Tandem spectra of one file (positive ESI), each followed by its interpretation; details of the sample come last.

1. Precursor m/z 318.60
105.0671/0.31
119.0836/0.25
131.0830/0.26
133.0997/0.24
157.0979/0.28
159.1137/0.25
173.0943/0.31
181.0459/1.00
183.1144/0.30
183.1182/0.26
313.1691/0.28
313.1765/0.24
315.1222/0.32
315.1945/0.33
No confident formula. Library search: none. RT = 642 s

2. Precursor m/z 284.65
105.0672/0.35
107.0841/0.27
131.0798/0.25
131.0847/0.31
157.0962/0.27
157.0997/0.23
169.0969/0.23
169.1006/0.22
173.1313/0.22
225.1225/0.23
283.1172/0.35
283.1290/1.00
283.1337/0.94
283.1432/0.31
No confident formula. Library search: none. RT = 648 s

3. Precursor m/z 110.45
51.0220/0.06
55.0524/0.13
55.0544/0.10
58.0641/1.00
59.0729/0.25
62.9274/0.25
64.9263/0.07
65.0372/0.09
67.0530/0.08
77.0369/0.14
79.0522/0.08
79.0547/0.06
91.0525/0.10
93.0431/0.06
No confident formula. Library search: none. RT = 671 s

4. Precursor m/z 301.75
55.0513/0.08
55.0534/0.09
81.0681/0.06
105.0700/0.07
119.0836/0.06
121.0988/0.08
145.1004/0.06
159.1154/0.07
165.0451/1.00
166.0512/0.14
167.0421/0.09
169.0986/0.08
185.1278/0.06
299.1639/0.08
No confident formula. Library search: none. RT = 693 s

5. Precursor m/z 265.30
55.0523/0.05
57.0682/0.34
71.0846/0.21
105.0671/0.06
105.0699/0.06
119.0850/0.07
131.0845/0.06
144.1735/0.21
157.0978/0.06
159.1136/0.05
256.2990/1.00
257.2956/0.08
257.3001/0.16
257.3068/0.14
No confident formula. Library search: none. RT = 694 s

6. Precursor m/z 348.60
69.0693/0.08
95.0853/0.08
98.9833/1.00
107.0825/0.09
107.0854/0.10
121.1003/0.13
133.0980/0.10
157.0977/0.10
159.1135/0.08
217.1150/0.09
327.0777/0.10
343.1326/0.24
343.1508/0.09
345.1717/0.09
Low-mass fragments fit 107.0854 C8H11+, 95.0853 C7H11+. No confident formula. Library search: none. RT = 703 s

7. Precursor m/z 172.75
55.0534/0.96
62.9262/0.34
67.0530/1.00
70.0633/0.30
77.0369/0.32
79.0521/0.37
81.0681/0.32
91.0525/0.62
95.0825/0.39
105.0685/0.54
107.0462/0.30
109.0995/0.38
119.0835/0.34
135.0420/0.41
No confident formula. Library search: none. RT = 742 s

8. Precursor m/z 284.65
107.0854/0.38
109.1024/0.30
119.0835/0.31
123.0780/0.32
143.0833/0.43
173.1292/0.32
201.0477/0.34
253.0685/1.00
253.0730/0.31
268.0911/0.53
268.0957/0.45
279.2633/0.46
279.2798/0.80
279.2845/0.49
No confident formula. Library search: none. RT = 745 s

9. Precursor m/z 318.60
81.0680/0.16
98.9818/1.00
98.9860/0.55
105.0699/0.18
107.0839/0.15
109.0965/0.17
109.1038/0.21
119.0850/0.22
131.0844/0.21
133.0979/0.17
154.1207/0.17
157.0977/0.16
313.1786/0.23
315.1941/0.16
Low-mass fragments fit 105.0699 C8H9+. No confident formula. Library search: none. RT = 750 s

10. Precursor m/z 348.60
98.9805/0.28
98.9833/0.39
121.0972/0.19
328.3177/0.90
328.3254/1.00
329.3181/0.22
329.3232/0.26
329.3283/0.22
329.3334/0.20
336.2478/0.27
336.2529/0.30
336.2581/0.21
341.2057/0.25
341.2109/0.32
Low-mass fragments fit 121.0972 C4H13N2O2+. No confident formula. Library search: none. RT = 778 s

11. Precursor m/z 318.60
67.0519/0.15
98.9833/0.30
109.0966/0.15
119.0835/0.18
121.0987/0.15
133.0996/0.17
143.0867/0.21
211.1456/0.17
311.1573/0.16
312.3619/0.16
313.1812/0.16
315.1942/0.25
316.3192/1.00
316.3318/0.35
No confident formula. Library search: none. RT = 813 s

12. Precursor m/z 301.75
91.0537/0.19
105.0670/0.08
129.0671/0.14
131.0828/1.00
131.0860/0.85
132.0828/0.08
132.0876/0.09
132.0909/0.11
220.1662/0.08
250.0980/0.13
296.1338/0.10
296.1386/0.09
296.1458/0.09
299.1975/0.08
No confident formula. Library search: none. RT = 815 s

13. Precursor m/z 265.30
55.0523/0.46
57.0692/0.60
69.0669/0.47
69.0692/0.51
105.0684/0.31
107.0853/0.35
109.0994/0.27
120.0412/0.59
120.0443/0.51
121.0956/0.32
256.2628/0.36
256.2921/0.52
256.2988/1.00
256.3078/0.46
No confident formula. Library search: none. RT = 854 s

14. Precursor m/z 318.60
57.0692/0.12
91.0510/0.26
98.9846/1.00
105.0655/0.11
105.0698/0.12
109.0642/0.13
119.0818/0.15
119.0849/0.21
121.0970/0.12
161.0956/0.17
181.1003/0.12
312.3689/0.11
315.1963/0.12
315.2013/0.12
Low-mass fragments fit 105.0698 C8H9+, 105.0655 C3H9N2O2+. No confident formula. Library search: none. RT = 875 s

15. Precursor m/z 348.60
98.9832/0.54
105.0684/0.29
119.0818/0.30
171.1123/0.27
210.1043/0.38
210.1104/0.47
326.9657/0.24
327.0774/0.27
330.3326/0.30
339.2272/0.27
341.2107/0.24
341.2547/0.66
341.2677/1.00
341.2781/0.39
Low-mass fragments fit 119.0818 C4H11N2O2+. No confident formula. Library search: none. RT = 889 s

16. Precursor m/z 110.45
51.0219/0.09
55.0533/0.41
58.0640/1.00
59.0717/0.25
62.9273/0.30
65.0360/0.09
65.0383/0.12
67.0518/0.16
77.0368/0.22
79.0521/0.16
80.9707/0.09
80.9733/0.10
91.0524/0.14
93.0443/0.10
No confident formula. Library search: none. RT = 894 s

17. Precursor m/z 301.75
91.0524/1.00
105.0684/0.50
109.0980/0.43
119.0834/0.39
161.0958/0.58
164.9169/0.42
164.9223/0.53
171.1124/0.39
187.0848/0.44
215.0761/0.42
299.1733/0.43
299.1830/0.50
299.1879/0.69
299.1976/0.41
No confident formula. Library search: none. RT = 918 s

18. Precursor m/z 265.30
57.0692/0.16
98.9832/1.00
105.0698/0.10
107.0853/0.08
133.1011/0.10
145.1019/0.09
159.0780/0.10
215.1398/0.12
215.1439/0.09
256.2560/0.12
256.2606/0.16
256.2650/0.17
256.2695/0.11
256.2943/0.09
No confident formula. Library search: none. RT = 933 s

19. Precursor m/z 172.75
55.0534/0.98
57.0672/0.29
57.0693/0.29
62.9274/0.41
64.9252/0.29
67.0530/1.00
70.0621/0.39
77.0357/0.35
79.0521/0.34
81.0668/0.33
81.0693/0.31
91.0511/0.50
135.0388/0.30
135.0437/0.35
No confident formula. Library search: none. RT = 940 s

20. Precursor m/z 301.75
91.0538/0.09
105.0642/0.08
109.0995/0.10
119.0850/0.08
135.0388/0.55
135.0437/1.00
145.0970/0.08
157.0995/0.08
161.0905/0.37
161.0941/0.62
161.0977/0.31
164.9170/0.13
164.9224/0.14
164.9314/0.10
No confident formula. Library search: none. RT = 976 s

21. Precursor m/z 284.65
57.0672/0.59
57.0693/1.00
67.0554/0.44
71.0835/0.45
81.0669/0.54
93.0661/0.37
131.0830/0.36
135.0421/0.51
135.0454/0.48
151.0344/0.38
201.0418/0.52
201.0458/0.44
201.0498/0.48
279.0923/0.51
No confident formula. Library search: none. RT = 997 s

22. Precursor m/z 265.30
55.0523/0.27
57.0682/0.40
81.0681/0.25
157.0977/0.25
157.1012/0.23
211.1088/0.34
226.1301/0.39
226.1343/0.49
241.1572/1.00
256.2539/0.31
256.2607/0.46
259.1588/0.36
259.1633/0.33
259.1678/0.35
No confident formula. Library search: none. RT = 1017 s

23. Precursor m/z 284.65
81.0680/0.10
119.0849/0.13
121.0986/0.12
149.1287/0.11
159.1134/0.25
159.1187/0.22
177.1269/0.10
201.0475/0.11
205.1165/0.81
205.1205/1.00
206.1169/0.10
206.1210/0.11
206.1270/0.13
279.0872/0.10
No confident formula. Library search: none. RT = 1038 s

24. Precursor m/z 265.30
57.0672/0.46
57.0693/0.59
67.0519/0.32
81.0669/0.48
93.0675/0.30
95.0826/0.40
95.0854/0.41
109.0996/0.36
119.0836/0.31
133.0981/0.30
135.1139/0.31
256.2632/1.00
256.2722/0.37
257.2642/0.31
No confident formula. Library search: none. RT = 1048 s

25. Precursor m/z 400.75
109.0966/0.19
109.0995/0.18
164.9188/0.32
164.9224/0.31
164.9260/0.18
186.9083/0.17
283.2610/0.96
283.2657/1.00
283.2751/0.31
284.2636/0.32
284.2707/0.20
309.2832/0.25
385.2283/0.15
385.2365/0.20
No confident formula. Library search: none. RT = 1060 s

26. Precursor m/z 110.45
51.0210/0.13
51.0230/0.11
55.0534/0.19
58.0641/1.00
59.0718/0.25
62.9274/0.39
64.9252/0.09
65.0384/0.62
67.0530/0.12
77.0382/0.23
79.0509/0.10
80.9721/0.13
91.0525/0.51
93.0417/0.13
No confident formula. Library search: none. RT = 1061 s

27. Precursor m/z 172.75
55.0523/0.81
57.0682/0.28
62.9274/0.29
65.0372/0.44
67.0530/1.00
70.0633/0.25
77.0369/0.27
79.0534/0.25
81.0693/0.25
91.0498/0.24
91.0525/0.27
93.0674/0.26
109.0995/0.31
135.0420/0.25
No confident formula. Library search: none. RT = 1091 s

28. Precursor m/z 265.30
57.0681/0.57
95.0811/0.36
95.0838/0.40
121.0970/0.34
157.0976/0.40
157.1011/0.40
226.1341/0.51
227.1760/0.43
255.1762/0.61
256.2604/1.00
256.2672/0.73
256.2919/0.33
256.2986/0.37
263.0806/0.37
No confident formula. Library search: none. RT = 1109 s

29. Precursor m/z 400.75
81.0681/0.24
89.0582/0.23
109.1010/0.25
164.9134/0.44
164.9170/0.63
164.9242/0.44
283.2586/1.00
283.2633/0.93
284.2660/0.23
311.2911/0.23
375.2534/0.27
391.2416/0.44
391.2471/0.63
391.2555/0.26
Low-mass fragments fit 109.1010 C8H13+. No confident formula. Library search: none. RT = 1145 s

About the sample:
Study organism: Water
Method: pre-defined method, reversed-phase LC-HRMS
Material: river water passive sampler extract
Tags: Network
Accession: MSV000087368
